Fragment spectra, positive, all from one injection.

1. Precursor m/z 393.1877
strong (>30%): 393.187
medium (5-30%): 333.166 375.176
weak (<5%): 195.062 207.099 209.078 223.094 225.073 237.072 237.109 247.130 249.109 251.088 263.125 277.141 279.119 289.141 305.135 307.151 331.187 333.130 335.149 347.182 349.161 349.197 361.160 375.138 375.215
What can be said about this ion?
Tentative composition C19H30NaO7+. Confidence 0.56. Eluted at 354 s.
Annotated peaks: 195.062 C8H12NaO4+ | 207.099 C10H16NaO3+ | 209.078 C9H14NaO4+ | 223.094 C10H16NaO4+ | 225.073 C9H14NaO5+ | 237.072 C10H14NaO5+ | 237.109 C11H18NaO4+ | 247.130 C13H20NaO3+ | 249.109 C12H18NaO4+ | 251.088 C11H16NaO5+ | 263.125 C13H20NaO4+ | 277.141 C14H22NaO4+ | 279.119 C13H20NaO5+ | 289.141 C15H22NaO4+ | 305.135 C15H22NaO5+ | 307.151 C15H24NaO5+ | 331.187 C18H28NaO4+ | 333.130 C16H22NaO6+ | 333.166 C17H26NaO5+ | 347.182 C18H28NaO5+ | 349.161 C17H26NaO6+ | 349.197 C18H30NaO5+ | 375.176 C19H28NaO6+ | 393.187 C19H30NaO7+ (precursor)

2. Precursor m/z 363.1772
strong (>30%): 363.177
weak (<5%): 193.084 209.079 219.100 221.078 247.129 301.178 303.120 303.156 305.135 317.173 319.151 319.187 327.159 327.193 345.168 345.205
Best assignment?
Ion C18H28NaO6+, likely [M+Na]+ of C18H28O6; structure open. Confidence 0.94. Eluted at 354 s.
Annotated peaks: 193.084 C9H14NaO3+ | 209.079 C9H14NaO4+ | 221.078 C10H14NaO4+ | 247.129 C13H20NaO3+ | 303.120 C15H20NaO5+ | 303.156 C16H24NaO4+ | 305.135 C15H22NaO5+ | 319.151 C16H24NaO5+ | 319.187 C17H28NaO4+ | 363.177 C18H28NaO6+ (precursor)

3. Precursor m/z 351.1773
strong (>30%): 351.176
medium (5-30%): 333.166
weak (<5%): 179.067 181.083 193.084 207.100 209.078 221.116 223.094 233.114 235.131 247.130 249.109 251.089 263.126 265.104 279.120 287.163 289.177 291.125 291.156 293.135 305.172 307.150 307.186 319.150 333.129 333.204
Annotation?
Tentative composition C17H28NaO6+. A better scan would help confirm this. Confidence 0.88. Eluted at 355 s.
Annotated peaks: 179.067 C8H12NaO3+ | 181.083 C8H14NaO3+ | 193.084 C9H14NaO3+ | 207.100 C12H15O3+ | 209.078 C9H14NaO4+ | 221.116 C13H17O3+ | 223.094 C10H16NaO4+ | 233.114 C12H18NaO3+ | 235.131 C14H19O3+ | 247.130 C13H20NaO3+ | 249.109 C12H18NaO4+ | 251.089 C11H16NaO5+ | 263.126 C15H19O4+ | 265.104 C12H18NaO5+ | 279.120 C13H20NaO5+ | 289.177 C16H26NaO3+ | 291.156 C15H24NaO4+ | 293.135 C14H22NaO5+ | 305.172 C16H26NaO4+ | 319.150 C16H24NaO5+ | 333.166 C17H26NaO5+ | 351.176 C17H28NaO6+ (precursor)

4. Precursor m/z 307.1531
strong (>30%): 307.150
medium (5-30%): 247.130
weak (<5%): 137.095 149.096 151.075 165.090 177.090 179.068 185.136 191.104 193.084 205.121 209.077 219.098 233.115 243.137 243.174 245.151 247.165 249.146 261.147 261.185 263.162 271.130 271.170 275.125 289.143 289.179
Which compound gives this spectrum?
Mass differences fit H2O to 289.143, CO2 to 263.162, CH2O2 to 261.147, CH2O2 + H2O to 243.137. Low-mass fragments fit 151.075 C9H11O2+, 149.096 C10H13O+. Eluted at 369 s.

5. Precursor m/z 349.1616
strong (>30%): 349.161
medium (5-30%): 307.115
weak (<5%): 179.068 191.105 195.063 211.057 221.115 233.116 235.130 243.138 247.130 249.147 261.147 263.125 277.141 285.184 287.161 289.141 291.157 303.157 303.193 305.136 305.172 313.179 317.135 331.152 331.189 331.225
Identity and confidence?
Ion C17H26NaO6+, likely [M+Na]+ of C17H26O6; structure open. Confidence 0.77. Eluted at 369 s.
Annotated peaks: 179.068 C8H12NaO3+ | 191.105 C12H15O2+ | 195.063 C8H12NaO4+ | 211.057 C8H12NaO5+ | 233.116 C14H17O3+ | 235.130 C12H20NaO3+ | 243.138 C16H19O2+ | 247.130 C13H20NaO3+ | 249.147 C15H21O3+ | 263.125 C13H20NaO4+ | 277.141 C14H22NaO4+ | 287.161 C16H24NaO3+ | 291.157 C15H24NaO4+ | 305.172 C16H26NaO4+ | 307.115 C14H20NaO6+ | 317.135 C16H22NaO5+ | 349.161 C17H26NaO6+ (precursor)

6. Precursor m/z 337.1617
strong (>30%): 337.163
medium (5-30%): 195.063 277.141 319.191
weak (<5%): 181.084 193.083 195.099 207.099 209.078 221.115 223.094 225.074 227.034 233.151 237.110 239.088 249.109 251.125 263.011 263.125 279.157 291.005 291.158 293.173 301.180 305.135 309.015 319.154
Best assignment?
Tentative composition C16H26NaO6+. The call may need more than this one scan. Confidence 0.63. Eluted at 375 s.
Annotated peaks: 193.083 C9H14NaO3+ | 195.063 C8H12NaO4+ | 195.099 C9H16NaO3+ | 207.099 C10H16NaO3+ | 209.078 C9H14NaO4+ | 223.094 C10H16NaO4+ | 225.074 C9H14NaO5+ | 233.151 C13H22NaO2+ | 237.110 C11H18NaO4+ | 239.088 C10H16NaO5+ | 249.109 C12H18NaO4+ | 251.125 C12H20NaO4+ | 263.125 C13H20NaO4+ | 277.141 C14H22NaO4+ | 279.157 C14H24NaO4+ | 305.135 C15H22NaO5+ | 337.163 C16H26NaO6+ (precursor)

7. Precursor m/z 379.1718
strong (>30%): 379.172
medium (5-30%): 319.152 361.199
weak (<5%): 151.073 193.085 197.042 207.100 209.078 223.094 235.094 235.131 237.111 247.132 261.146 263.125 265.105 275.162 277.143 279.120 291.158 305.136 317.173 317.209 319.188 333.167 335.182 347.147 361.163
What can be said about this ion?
Tentative composition C18H28NaO7+. Confidence 0.59. Eluted at 380 s.
Annotated peaks: 151.073 C7H12NaO2+ | 193.085 C11H13O3+ | 197.042 C7H10NaO5+ | 207.100 C12H15O3+ | 209.078 C9H14NaO4+ | 223.094 C10H16NaO4+ | 235.094 C11H16NaO4+ | 235.131 C12H20NaO3+ | 237.111 C13H17O4+ | 247.132 C15H19O3+ | 261.146 C14H22NaO3+ | 263.125 C13H20NaO4+ | 265.105 C12H18NaO5+ | 275.162 C15H24NaO3+ | 277.143 C16H21O4+ | 279.120 C13H20NaO5+ | 291.158 C17H23O4+ | 333.167 C17H26NaO5+ | 335.182 C17H28NaO5+ | 379.172 C18H28NaO7+ (precursor)

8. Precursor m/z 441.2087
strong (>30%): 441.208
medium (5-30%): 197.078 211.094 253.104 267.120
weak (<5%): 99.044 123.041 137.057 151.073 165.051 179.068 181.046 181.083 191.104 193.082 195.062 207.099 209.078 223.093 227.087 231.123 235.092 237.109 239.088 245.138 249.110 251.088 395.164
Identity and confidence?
Tentative composition C20H34NaO9+. Confidence 0.58. Eluted at 383 s.
Annotated peaks: 99.044 C5H7O2+ | 123.041 C5H8NaO2+ | 137.057 C6H10NaO2+ | 151.073 C7H12NaO2+ | 165.051 C7H10NaO3+ | 179.068 C8H12NaO3+ | 181.046 C7H10NaO4+ | 181.083 C8H14NaO3+ | 191.104 C10H16NaO2+ | 193.082 C9H14NaO3+ | 195.062 C8H12NaO4+ | 197.078 C8H14NaO4+ | 207.099 C10H16NaO3+ | 209.078 C9H14NaO4+ | 211.094 C9H16NaO4+ | 223.093 C10H16NaO4+ | 227.087 C9H16NaO5+ | 231.123 C11H19O5+ | 235.092 C11H16NaO4+ | 237.109 C11H18NaO4+ | 239.088 C10H16NaO5+ | 245.138 C12H21O5+ | 251.088 C11H16NaO5+ | 253.104 C11H18NaO5+ | 267.120 C12H20NaO5+ | 441.208 C20H34NaO9+ (precursor)

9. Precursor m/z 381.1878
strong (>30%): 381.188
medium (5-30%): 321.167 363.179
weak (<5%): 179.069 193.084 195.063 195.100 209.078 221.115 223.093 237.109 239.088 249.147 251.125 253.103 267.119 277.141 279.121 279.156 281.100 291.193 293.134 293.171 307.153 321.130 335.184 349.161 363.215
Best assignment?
Tentative composition C18H30NaO7+. Confidence 0.59. Eluted at 383 s.
Annotated peaks: 179.069 C10H11O3+ | 193.084 C9H14NaO3+ | 195.100 C11H15O3+ | 209.078 C9H14NaO4+ | 221.115 C11H18NaO3+ | 223.093 C10H16NaO4+ | 237.109 C11H18NaO4+ | 239.088 C10H16NaO5+ | 251.125 C12H20NaO4+ | 267.119 C12H20NaO5+ | 279.156 C14H24NaO4+ | 293.134 C14H22NaO5+ | 293.171 C15H26NaO4+ | 307.153 C17H23O5+ | 321.130 C15H22NaO6+ | 349.161 C17H26NaO6+ | 381.188 C18H30NaO7+ (precursor)

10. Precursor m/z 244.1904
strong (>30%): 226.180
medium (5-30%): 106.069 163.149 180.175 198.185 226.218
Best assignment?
Ion C13H26NO3+, likely [M+H]+ of C13H25NO3; structure open. A better scan would help confirm this. Confidence 0.89. Eluted at 384 s.
Annotated peaks: 180.175 C12H22N+ | 198.185 C12H24NO+ | 226.180 C13H24NO2+
Possible structures for C13H25NO3 [M+H]+ (probability): N-Undecanoylglycine, CCCCCCCCCCC(=O)NCC(=O)O (0.40) | other (0.60)

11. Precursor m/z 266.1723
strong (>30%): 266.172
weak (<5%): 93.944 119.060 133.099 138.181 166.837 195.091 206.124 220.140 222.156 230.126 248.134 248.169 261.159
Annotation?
Tentative composition C13H25NNaO3+. Another ion of the same compound would help confirm this. Eluted at 384 s.

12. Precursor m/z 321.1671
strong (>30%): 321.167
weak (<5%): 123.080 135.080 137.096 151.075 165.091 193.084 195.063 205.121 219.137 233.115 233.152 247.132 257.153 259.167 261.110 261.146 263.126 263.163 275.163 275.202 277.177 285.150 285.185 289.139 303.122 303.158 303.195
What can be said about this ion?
Ion C16H26NaO5+, likely [M+Na]+ of C16H26O5; structure open. Confidence 0.73. Eluted at 385 s.
Annotated peaks: 123.080 C8H11O+ | 135.080 C9H11O+ | 137.096 C9H13O+ | 151.075 C9H11O2+ | 165.091 C10H13O2+ | 193.084 C9H14NaO3+ | 195.063 C8H12NaO4+ | 205.121 C13H17O2+ | 219.137 C14H19O2+ | 233.152 C15H21O2+ | 247.132 C15H19O3+ | 259.167 C15H24NaO2+ | 261.146 C14H22NaO3+ | 263.163 C16H23O3+ | 277.177 C15H26NaO3+ | 289.139 C15H22NaO4+ | 321.167 C16H26NaO5+ (precursor)
Possible structures for C16H26O5 [M+Na]+ (probability): Artemether, COC1OC2OC3(C)CCC4C(C)CCC(C1C)C24OO3 (0.08) | COC1OC2OC3(C)OC24C(CC3O)C(C)CCC4C1C (0.06) | other (0.86)

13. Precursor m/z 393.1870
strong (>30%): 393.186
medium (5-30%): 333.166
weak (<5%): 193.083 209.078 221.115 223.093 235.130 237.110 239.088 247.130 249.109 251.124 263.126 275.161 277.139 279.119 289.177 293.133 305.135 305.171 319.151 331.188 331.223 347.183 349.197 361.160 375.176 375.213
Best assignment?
Tentative composition C19H30NaO7+. Confidence 0.56. Eluted at 386 s.
Annotated peaks: 193.083 C9H14NaO3+ | 209.078 C9H14NaO4+ | 221.115 C11H18NaO3+ | 223.093 C10H16NaO4+ | 235.130 C12H20NaO3+ | 237.110 C11H18NaO4+ | 239.088 C10H16NaO5+ | 247.130 C13H20NaO3+ | 249.109 C12H18NaO4+ | 251.124 C12H20NaO4+ | 275.161 C15H24NaO3+ | 279.119 C13H20NaO5+ | 289.177 C16H26NaO3+ | 305.135 C15H22NaO5+ | 305.171 C16H26NaO4+ | 319.151 C16H24NaO5+ | 331.188 C18H28NaO4+ | 333.166 C17H26NaO5+ | 349.197 C18H30NaO5+ | 375.176 C19H28NaO6+ | 393.186 C19H30NaO7+ (precursor)

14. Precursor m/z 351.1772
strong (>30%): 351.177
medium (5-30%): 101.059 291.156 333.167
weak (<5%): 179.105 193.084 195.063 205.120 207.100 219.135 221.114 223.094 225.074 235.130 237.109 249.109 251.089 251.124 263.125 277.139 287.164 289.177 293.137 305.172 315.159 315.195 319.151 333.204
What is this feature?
Tentative composition C17H28NaO6+. A better scan would help confirm this. Confidence 0.81. Eluted at 388 s.
Annotated peaks: 101.059 C5H9O2+ | 179.105 C9H16NaO2+ | 195.063 C8H12NaO4+ | 205.120 C11H18NaO2+ | 219.135 C12H20NaO2+ | 221.114 C11H18NaO3+ | 223.094 C10H16NaO4+ | 235.130 C12H20NaO3+ | 237.109 C11H18NaO4+ | 249.109 C12H18NaO4+ | 251.089 C11H16NaO5+ | 251.124 C12H20NaO4+ | 263.125 C13H20NaO4+ | 277.139 C14H22NaO4+ | 289.177 C16H26NaO3+ | 291.156 C15H24NaO4+ | 305.172 C16H26NaO4+ | 319.151 C16H24NaO5+ | 333.167 C17H26NaO5+ | 351.177 C17H28NaO6+ (precursor)

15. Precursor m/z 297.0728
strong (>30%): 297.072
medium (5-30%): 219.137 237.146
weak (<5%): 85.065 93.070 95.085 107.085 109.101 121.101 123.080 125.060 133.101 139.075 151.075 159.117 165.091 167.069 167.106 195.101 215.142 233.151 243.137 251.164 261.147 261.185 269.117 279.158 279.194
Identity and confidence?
Tentative composition C15H14NaO5+. Eluted at 393 s.

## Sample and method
Source given for the study: environmental samples
MS platform: LTQ Orbitrap Elite
Material: sea spray aerosol on filter
Study: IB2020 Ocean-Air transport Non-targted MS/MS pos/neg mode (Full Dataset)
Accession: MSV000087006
